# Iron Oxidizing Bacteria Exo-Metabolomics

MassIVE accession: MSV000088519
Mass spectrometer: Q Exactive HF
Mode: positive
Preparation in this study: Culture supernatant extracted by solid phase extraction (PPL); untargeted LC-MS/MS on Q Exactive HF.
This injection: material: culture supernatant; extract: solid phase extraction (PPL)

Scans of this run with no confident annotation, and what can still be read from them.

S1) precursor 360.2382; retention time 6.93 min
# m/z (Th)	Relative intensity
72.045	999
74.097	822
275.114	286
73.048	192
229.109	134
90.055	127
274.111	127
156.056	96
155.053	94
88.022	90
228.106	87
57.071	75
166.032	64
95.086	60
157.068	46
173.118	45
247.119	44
C18H34NO6+; most likely C18H33NO6 as [M+H]+. No structure assigned. (p = 0.76).
Fragment ions: m/z 57.071 C4H9+; m/z 72.045 C3H6NO+; m/z 74.097 C4H12N+; m/z 90.055 C3H8NO2+; m/z 95.086 C7H11+; m/z 173.118 C9H17O3+; m/z 247.119 C11H19O6+
Structure candidates for C18H33NO6 [M+H]+, most likely first: 29% OCC1NC(C(O)CCCCC2CCCC3(CCCO3)O2)C(O)C1O; 12% CCC(C(=O)OC(C)(C)C)N(C(=O)OC(C)(C)C)C(=O)OC(C)(C)C; 8% OCC1NC(C(O)CCCC2CCCC3(CCCCO3)O2)C(O)C1O; 51% not listed

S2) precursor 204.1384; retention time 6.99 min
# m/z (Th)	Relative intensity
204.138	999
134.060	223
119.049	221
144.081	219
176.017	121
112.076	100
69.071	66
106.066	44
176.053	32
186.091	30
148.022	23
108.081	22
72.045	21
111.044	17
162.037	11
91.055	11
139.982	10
Tentative composition C13H18NO+. (p = 0.87).
Fragment ions: m/z 69.071 C5H9+; m/z 72.045 C3H6NO+; m/z 91.055 C7H7+; m/z 106.066 C7H8N+; m/z 108.081 C7H10N+; m/z 112.076 C6H10NO+; m/z 119.049 C8H7O+; m/z 134.060 C8H8NO+; m/z 144.081 C10H10N+; m/z 204.138 C13H18NO+ precursor

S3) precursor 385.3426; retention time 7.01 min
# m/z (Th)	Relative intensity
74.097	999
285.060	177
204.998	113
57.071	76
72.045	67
Low-mass fragments fit 74.097 C4H12N+, 72.045 C3H6NO+. Tentative formulas, best first: C22H45N2O3+ (49% of fragment height). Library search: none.
